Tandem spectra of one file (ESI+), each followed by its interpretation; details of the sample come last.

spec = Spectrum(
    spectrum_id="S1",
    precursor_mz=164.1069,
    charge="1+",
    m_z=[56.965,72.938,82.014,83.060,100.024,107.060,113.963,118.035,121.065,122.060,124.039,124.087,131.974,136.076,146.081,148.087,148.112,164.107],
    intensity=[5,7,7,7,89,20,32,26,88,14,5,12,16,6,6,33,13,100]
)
Best ion formula, uncertain: C10H14NO+. A better scan would help confirm this. Elutes at 432 s.

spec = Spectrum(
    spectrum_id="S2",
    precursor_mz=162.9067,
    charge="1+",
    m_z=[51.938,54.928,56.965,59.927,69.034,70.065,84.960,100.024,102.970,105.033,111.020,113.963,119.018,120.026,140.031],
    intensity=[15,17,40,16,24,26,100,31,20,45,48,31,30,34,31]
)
Unassigned. Elutes at 437 s.

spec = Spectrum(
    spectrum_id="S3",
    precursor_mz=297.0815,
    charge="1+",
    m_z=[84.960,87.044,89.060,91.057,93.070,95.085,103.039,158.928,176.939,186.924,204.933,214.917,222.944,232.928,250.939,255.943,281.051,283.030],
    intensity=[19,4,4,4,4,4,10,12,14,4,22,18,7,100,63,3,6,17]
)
Probably not a sample metabolite as such: iron adduct ion, FeC10H25O4S+. Estimated probability 0.56. Elutes at 443 s.

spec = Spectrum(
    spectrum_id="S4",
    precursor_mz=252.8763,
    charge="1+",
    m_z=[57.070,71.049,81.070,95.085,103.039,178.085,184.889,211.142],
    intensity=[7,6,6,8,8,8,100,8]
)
Unknown. Elutes at 445 s.

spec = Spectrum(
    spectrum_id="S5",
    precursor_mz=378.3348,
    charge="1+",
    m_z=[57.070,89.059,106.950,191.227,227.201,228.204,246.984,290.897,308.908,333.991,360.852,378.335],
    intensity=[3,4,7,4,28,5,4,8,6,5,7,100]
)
By mass alone: 89.059 C4H9O2+, 57.070 C4H9+. Possible markers: 89.059 (polyethylene glycol unit). Elutes at 454 s.

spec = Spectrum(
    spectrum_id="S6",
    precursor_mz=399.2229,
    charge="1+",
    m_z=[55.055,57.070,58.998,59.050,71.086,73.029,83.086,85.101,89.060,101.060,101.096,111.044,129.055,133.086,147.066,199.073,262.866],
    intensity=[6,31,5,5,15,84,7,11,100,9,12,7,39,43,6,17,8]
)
Best ion formula, uncertain: C17H35O10+. Estimated probability 0.63. Elutes at 456 s.
Assigned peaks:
  m/z 147.066 C6H11O4+
  m/z 133.086 C6H13O3+
  m/z 129.055 C6H9O3+
  m/z 111.044 C6H7O2+
  m/z 101.096 C6H13O+
  m/z 101.060 C5H9O2+
  m/z 89.060 C4H9O2+
  m/z 85.101 C6H13+
  m/z 83.086 C6H11+
  m/z 73.029 C3H5O2+
  m/z 71.086 C5H11+
  m/z 59.050 C3H7O+
  m/z 57.070 C4H9+
  m/z 55.055 C4H7+
Structure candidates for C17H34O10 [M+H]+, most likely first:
  O=C(O)CCOCCOCCOCCOCCOCCOCCOCCO 0.36
  not listed 0.64

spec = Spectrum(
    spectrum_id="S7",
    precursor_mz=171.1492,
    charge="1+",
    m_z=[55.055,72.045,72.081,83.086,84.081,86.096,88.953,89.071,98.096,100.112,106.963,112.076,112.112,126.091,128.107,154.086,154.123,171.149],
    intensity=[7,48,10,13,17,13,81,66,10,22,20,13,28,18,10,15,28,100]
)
C9H19N2O+; most likely C9H18N2O as [M+H]+. No structure assigned. Estimated probability 0.87. Elutes at 456 s.
Assigned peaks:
  m/z 171.149 C9H19N2O+ precursor
  m/z 154.123 C9H16NO+ (NH3 lost)
  m/z 128.107 C7H14NO+ (C2H5N lost)
  m/z 126.091 C7H12NO+ (C2H7N lost)
  m/z 112.112 C7H14N+ (C2H5NO lost)
  m/z 112.076 C6H10NO+ (C3H9N lost)
  m/z 100.112 C6H14N+ (C3H5NO lost)
  m/z 98.096 C6H12N+ (C3H7NO lost)
  m/z 89.071 C3H9N2O+ (C6H10 lost)
  m/z 86.096 C5H12N+ (C4H7NO lost)
  m/z 84.081 C5H10N+ (C4H9NO lost)
  m/z 83.086 C6H11+ (C3H8N2O lost)
  m/z 72.081 C4H10N+ (C5H9NO lost)
  m/z 72.045 C3H6NO+ (C6H13N lost)
  m/z 55.055 C4H7+ (C5H12N2O lost)

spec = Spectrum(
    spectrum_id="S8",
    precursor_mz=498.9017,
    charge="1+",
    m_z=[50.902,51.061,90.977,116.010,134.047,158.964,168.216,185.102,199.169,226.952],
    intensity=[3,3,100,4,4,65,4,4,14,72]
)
Probably not a sample metabolite as such: salt cluster ion, C7H3O10F6Na6+. Estimated probability 0.96. Elutes at 456 s.

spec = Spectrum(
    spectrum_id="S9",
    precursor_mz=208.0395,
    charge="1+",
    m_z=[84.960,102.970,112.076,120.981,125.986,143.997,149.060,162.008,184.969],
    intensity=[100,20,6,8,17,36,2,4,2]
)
Probably not a sample metabolite as such: calcium adduct ion, CaC7H10N3O2+. Estimated probability 0.80. Elutes at 457 s.

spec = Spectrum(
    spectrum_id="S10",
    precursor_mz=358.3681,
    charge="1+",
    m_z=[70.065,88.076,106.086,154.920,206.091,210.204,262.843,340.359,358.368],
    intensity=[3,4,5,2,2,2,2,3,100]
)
Ion formula C22H48NO2+; adduct and structure open. A better scan would help confirm this. Elutes at 471 s.

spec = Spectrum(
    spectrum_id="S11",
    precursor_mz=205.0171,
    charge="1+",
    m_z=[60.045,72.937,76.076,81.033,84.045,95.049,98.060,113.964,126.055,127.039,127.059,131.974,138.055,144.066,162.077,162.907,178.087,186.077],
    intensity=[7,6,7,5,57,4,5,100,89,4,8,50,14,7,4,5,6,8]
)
Likely inorganic or metal-containing ion. A better scan would help confirm this. Estimated probability 0.78. Elutes at 475 s.

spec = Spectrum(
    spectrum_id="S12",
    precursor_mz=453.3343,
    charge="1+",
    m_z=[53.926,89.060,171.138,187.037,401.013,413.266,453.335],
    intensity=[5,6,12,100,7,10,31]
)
By mass alone: 171.138 C10H19O2+, 89.060 C4H9O2+. Tentative formulas, best first: C23H50O6P+ (66% of fragment height). Elutes at 477 s.

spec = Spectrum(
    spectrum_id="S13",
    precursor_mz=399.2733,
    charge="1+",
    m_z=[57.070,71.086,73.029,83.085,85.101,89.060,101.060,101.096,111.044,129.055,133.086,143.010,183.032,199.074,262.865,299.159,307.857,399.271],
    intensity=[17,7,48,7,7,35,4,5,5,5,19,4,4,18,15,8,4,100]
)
By mass alone: 133.086 C6H13O3+, 129.055 C6H9O3+, 101.060 C5H9O2+, 89.060 C4H9O2+, 85.101 C6H13+, 83.085 C6H11+, 73.029 C3H5O2+, 71.086 C5H11+, 57.070 C4H9+. Possible markers: 133.086 (polyethylene glycol unit), 89.060 (polyethylene glycol unit). Elutes at 479 s.

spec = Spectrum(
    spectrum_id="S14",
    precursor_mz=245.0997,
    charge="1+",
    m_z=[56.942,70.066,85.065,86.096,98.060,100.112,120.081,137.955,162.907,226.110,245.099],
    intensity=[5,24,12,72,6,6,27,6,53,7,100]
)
By mass alone: 120.081 C8H10N+, 98.060 C5H8NO+, 86.096 C5H12N+, 85.065 C5H9O+, 70.066 C4H8N+. Possible markers: 120.081 (phenylalanine immonium), 86.096 (leucine or isoleucine immonium), 70.066 (proline immonium). Elutes at 481 s.

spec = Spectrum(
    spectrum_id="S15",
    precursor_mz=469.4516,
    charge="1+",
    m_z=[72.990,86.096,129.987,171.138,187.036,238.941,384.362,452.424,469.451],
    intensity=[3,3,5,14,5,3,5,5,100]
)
By mass alone: 171.138 C10H19O2+, 86.096 C5H12N+. Possible markers: 86.096 (leucine or isoleucine immonium). Elutes at 481 s.

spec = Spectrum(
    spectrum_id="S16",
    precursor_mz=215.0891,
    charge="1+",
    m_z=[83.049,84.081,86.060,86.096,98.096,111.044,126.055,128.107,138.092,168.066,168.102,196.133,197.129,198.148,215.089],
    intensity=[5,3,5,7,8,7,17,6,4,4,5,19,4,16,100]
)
By mass alone: 168.066 C8H10NO3+, 138.092 C8H12NO+, 86.060 C4H8NO+, 84.081 C5H10N+. Possible markers: 84.081 (lysine or pipecolate immonium). Elutes at 482 s.

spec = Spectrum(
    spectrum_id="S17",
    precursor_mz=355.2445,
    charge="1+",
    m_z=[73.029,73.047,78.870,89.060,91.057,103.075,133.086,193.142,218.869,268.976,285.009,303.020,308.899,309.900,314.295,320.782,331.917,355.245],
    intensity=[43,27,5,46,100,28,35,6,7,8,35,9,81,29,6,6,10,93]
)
By mass alone: 133.086 C6H13O3+, 103.075 C5H11O2+, 89.060 C4H9O2+, 73.029 C3H5O2+. Possible markers: 133.086 (polyethylene glycol unit), 89.060 (polyethylene glycol unit). Elutes at 482 s.

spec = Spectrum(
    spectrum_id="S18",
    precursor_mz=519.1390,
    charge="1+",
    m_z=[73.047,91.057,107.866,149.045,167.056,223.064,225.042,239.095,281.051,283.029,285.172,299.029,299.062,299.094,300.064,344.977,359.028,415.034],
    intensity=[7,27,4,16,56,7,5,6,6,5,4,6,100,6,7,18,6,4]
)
Likely siloxane background ion. Estimated probability 0.95. Elutes at 483 s.

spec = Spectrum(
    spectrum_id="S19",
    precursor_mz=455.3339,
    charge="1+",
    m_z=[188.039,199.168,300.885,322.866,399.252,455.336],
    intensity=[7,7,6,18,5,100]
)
Ion formula C24H48NaO6+; adduct and structure open. Another ion of the same compound would help confirm this. Elutes at 484 s.

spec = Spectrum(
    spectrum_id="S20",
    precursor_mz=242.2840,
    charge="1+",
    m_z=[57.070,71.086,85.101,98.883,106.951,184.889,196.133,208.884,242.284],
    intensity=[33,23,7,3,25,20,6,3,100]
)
Ion formula C16H36N+; adduct and structure open. Class: Organonitrogen compounds. A better scan would help confirm this. Estimated probability 0.98. Elutes at 484 s.
Assigned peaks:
  m/z 242.284 C16H36N+ precursor
  m/z 85.101 C6H13+ (C10H23N lost)
  m/z 71.086 C5H11+ (C11H25N lost)
  m/z 57.070 C4H9+ (C12H27N lost)

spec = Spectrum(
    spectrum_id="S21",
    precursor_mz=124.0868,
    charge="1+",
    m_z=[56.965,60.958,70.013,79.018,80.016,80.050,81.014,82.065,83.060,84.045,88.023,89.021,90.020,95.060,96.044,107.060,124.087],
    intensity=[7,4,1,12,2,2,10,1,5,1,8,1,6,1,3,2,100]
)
Best ion formula, uncertain: C6H10N3+. Elutes at 490 s.

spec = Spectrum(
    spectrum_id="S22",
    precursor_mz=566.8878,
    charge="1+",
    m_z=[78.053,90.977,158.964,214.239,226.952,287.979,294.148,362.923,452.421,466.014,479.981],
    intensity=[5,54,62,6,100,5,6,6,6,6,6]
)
Likely inorganic or metal-containing ion. Estimated probability 0.80. Elutes at 492 s.

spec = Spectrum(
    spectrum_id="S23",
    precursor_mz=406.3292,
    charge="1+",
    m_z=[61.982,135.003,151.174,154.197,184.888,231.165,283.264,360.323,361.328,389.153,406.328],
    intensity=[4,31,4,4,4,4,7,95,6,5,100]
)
Best ion formula, uncertain: C23H45NNaO3+. A better scan would help confirm this. Estimated probability 0.72. Elutes at 492 s.
Assigned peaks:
  m/z 406.328 C23H45NNaO3+ precursor
  m/z 360.323 C22H43NNaO+ (CH2O2 lost)
  m/z 283.264 C18H35O2+ (C5H10NNaO lost)
Structure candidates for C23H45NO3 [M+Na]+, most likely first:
  11-(dodecanoylamino)undecanoic acid, CCCCCCCCCCCC(=O)NCCCCCCCCCCC(=O)O 0.12
  not listed 0.88

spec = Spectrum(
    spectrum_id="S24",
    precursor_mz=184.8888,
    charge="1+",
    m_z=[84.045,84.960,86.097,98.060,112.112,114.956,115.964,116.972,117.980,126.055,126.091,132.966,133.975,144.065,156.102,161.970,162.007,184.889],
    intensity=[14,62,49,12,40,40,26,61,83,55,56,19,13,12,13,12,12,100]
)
No confident match or formula. Elutes at 494 s.

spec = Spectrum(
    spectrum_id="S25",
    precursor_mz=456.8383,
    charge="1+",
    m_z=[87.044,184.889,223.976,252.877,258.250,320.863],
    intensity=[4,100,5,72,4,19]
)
Likely inorganic or metal-containing ion. Estimated probability 0.80. Elutes at 499 s.

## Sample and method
Acquired on: Q Exactive
Study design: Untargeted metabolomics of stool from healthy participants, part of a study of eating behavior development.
Method: C18 RP-UHPLC, Q Exactive, positive mode
Run type: blank
Dataset: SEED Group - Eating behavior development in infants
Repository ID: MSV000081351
